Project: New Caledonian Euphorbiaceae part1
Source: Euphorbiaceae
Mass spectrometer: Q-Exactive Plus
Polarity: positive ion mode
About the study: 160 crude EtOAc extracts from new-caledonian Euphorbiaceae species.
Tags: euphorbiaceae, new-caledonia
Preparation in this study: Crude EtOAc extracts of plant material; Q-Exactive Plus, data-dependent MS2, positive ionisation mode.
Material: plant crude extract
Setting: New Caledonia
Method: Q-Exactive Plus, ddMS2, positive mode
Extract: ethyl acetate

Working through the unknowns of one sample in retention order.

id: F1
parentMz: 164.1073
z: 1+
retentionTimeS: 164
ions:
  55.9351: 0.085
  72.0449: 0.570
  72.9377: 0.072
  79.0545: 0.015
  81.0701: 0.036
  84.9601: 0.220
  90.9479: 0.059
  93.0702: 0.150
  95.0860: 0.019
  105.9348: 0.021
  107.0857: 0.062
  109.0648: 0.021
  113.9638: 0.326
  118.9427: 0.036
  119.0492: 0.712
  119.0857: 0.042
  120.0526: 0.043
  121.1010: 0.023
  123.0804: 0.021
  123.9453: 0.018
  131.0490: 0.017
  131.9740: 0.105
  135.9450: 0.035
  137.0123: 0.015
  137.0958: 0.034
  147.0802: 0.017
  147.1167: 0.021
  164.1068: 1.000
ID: By mass alone: 119.0857 C9H11+, 107.0857 C8H11+, 93.0702 C7H9+, 72.0449 C3H6NO+.

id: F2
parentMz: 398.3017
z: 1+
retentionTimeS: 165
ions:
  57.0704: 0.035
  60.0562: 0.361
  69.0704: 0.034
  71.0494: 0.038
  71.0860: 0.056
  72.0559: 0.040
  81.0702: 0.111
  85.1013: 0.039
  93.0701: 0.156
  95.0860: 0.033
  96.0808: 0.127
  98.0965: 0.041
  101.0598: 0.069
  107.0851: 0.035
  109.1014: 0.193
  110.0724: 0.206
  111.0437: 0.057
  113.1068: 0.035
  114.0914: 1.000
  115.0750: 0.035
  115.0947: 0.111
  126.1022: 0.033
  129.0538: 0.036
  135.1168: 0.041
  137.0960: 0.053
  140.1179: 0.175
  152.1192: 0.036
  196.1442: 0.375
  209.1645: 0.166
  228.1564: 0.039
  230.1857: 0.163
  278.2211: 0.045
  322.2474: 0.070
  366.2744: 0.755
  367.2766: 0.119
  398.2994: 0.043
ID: By mass alone: 140.1179 C7H14N3+, 114.0914 C6H12NO+, 109.1014 C8H13+, 101.0598 C5H9O2+, 96.0808 C6H10N+, 93.0701 C7H9+, 81.0702 C6H9+, 71.0860 C5H11+.

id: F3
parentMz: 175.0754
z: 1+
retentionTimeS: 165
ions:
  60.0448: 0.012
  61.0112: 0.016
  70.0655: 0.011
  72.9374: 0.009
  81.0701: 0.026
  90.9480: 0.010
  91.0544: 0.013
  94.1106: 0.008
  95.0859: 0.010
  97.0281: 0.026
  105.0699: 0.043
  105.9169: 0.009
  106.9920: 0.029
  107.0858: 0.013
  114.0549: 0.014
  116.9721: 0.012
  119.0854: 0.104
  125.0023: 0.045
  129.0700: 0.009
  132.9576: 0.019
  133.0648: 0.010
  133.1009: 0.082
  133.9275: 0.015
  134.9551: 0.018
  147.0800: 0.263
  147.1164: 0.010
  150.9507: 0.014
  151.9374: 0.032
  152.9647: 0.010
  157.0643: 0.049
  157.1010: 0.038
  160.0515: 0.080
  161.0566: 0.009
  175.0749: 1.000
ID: By mass alone: 119.0854 C9H11+, 105.0699 C8H9+, 91.0544 C7H7+, 81.0701 C6H9+.

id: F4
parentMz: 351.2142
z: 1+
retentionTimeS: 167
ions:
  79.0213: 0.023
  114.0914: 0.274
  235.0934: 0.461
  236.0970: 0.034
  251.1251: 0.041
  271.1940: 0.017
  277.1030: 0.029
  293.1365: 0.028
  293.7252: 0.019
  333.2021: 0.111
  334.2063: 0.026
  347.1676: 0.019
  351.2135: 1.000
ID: By mass alone: 114.0914 C6H12NO+.

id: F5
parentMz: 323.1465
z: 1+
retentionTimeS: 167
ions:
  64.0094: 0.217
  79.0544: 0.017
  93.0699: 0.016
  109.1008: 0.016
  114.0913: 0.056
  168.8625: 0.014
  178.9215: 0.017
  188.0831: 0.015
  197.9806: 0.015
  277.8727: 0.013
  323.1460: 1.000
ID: By mass alone: 109.1008 C8H13+, 93.0699 C7H9+, 79.0544 C6H7+.

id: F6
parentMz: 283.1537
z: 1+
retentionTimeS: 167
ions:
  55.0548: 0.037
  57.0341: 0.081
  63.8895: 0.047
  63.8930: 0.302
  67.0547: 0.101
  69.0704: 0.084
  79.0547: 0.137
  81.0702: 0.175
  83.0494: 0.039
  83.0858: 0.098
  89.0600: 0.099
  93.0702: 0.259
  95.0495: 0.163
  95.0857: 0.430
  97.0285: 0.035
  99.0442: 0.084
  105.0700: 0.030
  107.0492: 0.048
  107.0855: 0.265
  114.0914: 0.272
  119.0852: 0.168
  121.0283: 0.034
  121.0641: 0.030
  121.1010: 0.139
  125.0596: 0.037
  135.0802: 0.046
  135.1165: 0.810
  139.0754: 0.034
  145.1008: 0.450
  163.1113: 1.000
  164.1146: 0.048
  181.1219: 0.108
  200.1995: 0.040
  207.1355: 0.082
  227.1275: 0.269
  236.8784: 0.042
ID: By mass alone: 145.1008 C11H13+, 119.0852 C9H11+, 114.0914 C6H12NO+, 107.0855 C8H11+, 99.0442 C5H7O2+, 95.0857 C7H11+, 95.0495 C6H7O+, 93.0702 C7H9+, 89.0600 C4H9O2+, 83.0858 C6H11+, 81.0702 C6H9+, 79.0547 C6H7+, 69.0704 C5H9+, 67.0547 C5H7+, 57.0341 C3H5O+.

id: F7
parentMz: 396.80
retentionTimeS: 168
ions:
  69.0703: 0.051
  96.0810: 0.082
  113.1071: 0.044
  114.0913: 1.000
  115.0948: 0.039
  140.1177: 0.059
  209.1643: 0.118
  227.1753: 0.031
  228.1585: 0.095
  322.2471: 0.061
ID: By mass alone: 140.1177 C7H14N3+, 96.0810 C6H10N+, 69.0703 C5H9+.

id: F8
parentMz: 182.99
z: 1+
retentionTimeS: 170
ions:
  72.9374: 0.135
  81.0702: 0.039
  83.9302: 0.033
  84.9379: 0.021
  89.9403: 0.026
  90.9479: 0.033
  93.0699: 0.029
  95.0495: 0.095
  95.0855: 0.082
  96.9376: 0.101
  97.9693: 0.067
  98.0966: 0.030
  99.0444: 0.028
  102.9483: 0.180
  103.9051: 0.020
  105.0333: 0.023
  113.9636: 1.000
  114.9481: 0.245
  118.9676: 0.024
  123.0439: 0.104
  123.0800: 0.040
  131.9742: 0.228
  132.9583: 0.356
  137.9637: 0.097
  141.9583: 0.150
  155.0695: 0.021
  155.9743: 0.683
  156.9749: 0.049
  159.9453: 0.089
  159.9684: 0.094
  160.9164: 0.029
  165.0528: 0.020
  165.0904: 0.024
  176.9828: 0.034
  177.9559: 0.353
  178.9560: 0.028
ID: Reads as inorganic or metal-containing ion. Estimated probability 0.80.

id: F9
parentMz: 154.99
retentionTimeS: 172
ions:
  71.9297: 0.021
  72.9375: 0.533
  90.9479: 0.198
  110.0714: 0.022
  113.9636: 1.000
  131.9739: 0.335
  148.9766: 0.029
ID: Reads as inorganic or metal-containing ion. Estimated probability 0.80.

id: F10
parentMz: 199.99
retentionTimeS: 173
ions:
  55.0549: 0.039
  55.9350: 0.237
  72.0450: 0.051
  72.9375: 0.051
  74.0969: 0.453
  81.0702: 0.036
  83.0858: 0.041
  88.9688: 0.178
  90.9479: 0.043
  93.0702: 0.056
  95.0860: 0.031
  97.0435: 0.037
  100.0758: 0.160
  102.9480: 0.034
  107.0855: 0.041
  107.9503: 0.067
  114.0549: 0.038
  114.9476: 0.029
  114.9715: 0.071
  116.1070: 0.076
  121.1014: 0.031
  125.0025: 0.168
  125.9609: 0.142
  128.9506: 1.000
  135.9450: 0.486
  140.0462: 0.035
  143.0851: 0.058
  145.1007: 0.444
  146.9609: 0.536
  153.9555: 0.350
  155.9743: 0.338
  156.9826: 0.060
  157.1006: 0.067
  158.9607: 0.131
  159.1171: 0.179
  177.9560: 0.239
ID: Reads as iron adduct ion (FeC4H13O3Cl+). Estimated probability 0.94.

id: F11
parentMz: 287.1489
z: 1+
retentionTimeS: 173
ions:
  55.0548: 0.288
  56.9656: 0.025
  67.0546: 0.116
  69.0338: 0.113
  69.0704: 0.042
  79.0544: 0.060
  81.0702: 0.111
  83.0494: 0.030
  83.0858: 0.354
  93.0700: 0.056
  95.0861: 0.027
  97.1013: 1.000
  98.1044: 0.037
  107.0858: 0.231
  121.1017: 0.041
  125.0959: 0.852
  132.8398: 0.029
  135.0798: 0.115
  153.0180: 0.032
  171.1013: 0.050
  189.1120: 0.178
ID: By mass alone: 107.0858 C8H11+, 97.1013 C7H13+, 93.0700 C7H9+, 83.0858 C6H11+, 81.0702 C6H9+, 79.0544 C6H7+, 69.0338 C4H5O+, 67.0546 C5H7+, 55.0548 C4H7+.

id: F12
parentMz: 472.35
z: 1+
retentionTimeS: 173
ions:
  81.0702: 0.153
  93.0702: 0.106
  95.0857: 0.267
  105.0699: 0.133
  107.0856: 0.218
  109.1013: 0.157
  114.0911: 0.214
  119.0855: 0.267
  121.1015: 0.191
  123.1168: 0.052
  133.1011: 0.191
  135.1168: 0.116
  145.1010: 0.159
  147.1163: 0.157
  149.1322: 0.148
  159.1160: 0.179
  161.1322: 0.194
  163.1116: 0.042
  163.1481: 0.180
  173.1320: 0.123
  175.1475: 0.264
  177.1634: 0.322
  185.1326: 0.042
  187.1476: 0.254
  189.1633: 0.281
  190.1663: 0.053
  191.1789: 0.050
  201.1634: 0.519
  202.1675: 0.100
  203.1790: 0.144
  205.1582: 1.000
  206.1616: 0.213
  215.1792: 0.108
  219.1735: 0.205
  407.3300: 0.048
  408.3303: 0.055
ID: C30H47O4+; most likely C30H46O4 as [M+H]+. No structure assigned. Class: Prenol lipids. What was isolated is the M+1 isotope of that ion. Estimated probability 0.80.

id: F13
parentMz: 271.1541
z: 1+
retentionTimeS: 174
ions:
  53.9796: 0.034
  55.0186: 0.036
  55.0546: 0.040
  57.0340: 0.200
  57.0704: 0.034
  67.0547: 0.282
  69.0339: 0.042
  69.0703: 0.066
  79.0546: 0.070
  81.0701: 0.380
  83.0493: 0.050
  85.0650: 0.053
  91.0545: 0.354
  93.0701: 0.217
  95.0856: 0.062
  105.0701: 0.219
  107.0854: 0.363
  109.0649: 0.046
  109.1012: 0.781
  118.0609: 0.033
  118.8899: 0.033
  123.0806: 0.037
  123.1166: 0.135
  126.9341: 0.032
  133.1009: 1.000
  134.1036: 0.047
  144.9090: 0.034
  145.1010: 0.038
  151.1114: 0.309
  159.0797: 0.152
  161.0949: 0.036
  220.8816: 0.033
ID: By mass alone: 109.1012 C8H13+, 107.0854 C8H11+, 105.0701 C8H9+, 95.0856 C7H11+, 93.0701 C7H9+, 91.0545 C7H7+, 85.0650 C5H9O+, 81.0701 C6H9+, 79.0546 C6H7+, 69.0703 C5H9+, 67.0547 C5H7+, 57.0340 C3H5O+. Possible markers: 91.0545 (benzyl or tropylium).

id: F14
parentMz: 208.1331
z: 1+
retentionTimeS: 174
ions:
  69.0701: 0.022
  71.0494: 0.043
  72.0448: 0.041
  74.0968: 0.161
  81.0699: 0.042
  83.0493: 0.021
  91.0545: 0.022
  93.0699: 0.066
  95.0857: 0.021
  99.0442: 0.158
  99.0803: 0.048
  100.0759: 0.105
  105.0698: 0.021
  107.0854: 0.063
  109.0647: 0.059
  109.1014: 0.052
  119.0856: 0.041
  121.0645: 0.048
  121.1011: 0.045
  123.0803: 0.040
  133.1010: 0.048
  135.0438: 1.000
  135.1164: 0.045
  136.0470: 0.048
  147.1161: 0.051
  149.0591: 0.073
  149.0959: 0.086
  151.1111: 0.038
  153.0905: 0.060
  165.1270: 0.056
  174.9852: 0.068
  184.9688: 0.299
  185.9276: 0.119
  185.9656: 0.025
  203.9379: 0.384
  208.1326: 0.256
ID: By mass alone: 109.1014 C8H13+, 107.0854 C8H11+, 100.0759 C5H10NO+, 99.0442 C5H7O2+, 93.0699 C7H9+, 74.0968 C4H12N+.

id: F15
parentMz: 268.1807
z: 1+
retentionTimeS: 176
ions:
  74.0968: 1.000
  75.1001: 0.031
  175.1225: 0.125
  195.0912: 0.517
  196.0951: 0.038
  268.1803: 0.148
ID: By mass alone: 74.0968 C4H12N+.

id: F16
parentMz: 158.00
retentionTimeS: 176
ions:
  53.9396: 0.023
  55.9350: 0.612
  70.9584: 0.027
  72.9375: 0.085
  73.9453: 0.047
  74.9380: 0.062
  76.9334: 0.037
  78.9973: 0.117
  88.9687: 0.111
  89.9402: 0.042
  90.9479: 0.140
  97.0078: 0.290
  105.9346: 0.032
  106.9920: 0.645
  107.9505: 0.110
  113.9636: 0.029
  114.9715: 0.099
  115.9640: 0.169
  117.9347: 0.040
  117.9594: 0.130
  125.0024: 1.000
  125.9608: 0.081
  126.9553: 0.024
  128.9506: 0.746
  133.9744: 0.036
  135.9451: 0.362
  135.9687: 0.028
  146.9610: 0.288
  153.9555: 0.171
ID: Reads as inorganic or metal-containing ion. Estimated probability 0.80.
